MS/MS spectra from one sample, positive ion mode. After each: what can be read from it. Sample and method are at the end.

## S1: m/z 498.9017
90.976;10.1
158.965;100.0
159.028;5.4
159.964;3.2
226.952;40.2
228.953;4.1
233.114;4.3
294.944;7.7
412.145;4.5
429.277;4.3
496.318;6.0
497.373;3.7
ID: Likely inorganic or metal-containing ion. Elutes at 45.8 min.

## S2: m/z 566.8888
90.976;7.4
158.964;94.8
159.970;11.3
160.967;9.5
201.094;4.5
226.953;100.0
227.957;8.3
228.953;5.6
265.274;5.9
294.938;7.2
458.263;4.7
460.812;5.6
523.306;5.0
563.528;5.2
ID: Likely inorganic or metal-containing ion. Elutes at 45.8 min.

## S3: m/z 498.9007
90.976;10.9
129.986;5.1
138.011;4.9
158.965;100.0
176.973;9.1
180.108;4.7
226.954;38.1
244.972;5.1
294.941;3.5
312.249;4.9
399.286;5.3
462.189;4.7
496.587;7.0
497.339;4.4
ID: Likely inorganic or metal-containing ion. Elutes at 45.8 min.

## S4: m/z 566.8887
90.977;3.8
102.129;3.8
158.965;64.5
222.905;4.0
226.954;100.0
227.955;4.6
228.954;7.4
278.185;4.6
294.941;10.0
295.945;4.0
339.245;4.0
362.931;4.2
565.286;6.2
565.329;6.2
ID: Likely inorganic or metal-containing ion. Elutes at 45.8 min.

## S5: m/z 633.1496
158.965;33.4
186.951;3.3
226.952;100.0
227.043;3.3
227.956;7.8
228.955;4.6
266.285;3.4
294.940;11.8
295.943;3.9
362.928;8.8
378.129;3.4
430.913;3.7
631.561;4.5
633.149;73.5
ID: Ion formula probably C27H30NaO16+. This ion alone may not settle the call. Much of the strong signal is not assigned to this ion. Elutes at 45.8 min.

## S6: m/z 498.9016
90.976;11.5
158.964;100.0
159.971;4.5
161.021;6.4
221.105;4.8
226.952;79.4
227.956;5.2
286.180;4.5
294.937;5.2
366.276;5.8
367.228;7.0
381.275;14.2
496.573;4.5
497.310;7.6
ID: Likely inorganic or metal-containing ion. Elutes at 45.8 min.

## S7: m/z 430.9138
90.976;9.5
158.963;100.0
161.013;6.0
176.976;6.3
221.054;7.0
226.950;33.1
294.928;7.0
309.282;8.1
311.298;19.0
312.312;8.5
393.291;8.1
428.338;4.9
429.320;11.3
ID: Likely inorganic or metal-containing ion. Elutes at 45.8 min.

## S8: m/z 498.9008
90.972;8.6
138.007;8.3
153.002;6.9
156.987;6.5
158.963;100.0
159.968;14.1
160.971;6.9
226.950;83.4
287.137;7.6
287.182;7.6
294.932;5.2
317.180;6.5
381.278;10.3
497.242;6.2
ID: Likely inorganic or metal-containing ion. Elutes at 45.8 min.

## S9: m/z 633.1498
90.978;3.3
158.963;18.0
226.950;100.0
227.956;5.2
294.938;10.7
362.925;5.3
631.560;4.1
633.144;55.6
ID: Ion formula probably C27H30NaO16+. This ion alone may not settle the call. Much of the strong signal is not assigned to this ion. Elutes at 45.8 min.

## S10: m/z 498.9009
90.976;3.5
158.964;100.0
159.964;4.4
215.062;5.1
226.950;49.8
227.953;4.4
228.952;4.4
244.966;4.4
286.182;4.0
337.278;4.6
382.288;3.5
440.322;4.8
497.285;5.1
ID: Likely inorganic or metal-containing ion. Elutes at 45.9 min.

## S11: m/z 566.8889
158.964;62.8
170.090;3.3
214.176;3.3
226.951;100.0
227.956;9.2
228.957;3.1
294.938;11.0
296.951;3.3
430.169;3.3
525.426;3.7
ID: Likely inorganic or metal-containing ion. Elutes at 45.9 min.

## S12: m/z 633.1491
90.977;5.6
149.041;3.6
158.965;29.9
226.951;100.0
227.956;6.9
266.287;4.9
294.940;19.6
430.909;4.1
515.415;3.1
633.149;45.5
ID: Ion formula probably C27H30NaO16+. This ion alone may not settle the call. Much of the strong signal is not assigned to this ion. Elutes at 45.9 min.

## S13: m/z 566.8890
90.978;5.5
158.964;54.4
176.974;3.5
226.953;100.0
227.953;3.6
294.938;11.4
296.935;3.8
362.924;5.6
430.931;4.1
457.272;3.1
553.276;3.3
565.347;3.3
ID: Likely inorganic or metal-containing ion. Elutes at 45.9 min.

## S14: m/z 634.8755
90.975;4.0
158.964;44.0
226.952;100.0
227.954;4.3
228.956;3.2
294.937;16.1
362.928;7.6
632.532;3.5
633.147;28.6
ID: Likely inorganic or metal-containing ion. Elutes at 45.9 min.

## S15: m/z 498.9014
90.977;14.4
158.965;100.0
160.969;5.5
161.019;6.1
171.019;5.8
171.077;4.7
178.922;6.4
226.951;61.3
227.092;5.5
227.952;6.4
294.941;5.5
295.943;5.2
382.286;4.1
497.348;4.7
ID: Likely inorganic or metal-containing ion. Elutes at 45.9 min.

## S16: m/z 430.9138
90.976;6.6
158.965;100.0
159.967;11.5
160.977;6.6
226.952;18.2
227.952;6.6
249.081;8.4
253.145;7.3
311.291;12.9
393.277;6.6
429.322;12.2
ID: Likely inorganic or metal-containing ion. Elutes at 45.9 min.

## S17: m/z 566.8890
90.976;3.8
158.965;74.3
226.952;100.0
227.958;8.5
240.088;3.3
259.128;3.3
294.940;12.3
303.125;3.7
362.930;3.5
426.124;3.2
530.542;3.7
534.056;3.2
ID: Likely inorganic or metal-containing ion. Elutes at 45.9 min.

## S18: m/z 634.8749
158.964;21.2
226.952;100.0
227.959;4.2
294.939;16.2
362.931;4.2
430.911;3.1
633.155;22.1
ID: Likely inorganic or metal-containing ion. Elutes at 45.9 min.

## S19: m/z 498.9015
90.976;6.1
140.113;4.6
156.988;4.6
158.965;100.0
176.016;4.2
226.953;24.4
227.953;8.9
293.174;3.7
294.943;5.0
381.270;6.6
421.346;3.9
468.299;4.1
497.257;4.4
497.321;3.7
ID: Likely inorganic or metal-containing ion. Elutes at 45.9 min.

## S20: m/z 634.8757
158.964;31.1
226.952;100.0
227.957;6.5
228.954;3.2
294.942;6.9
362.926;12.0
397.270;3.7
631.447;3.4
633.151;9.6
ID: Likely inorganic or metal-containing ion. Elutes at 45.9 min.

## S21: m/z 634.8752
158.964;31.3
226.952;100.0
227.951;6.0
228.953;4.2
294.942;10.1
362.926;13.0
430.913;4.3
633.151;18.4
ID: Likely inorganic or metal-containing ion. Elutes at 46.0 min.

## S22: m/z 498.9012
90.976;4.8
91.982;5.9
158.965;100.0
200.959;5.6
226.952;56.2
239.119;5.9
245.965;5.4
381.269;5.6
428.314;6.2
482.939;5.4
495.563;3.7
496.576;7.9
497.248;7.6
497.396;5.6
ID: Likely inorganic or metal-containing ion. This scan alone may not settle the call. Elutes at 46.0 min.

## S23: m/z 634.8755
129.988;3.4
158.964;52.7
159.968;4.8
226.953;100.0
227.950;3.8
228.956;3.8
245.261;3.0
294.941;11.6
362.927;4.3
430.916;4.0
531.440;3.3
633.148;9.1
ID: Likely inorganic or metal-containing ion. Elutes at 46.0 min.

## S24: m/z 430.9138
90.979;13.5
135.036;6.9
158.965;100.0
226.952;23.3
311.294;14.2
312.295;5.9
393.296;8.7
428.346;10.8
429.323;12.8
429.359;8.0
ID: Likely inorganic or metal-containing ion. Elutes at 46.0 min.

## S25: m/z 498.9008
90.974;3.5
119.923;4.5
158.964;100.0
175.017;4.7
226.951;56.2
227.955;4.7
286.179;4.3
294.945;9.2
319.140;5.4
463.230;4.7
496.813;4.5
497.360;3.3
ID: Likely inorganic or metal-containing ion. Elutes at 46.0 min.

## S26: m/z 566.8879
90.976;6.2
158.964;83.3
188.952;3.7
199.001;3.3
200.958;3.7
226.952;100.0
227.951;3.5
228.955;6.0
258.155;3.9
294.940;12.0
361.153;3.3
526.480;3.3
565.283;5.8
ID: Likely inorganic or metal-containing ion. Elutes at 46.0 min.

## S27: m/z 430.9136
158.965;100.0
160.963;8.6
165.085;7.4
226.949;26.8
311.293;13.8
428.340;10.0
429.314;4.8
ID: Reads as salt cluster ion (C6O6F9Na4+). Elutes at 46.0 min.

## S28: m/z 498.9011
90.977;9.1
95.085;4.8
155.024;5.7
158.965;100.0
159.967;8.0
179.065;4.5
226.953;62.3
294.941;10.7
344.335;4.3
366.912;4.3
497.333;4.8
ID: Likely inorganic or metal-containing ion. Elutes at 46.1 min.

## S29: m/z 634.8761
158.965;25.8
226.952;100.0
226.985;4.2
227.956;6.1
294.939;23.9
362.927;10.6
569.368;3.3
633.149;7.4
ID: Likely inorganic or metal-containing ion. Elutes at 46.1 min.

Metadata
Species: Pseudomonas aeruginosa
Mass spectrometer: maXis
Preparation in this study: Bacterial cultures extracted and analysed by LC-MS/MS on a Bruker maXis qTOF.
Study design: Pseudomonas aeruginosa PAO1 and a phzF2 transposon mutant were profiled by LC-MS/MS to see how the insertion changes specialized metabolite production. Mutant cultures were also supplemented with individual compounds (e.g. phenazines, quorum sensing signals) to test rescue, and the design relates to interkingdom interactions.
Sample metadata: genotype: phzF2 transposon insertion mutant; strain: PAO1 phzF2 transposon mutant
Title: Paeruginosa PAO1 - PhzF2 metabolomics
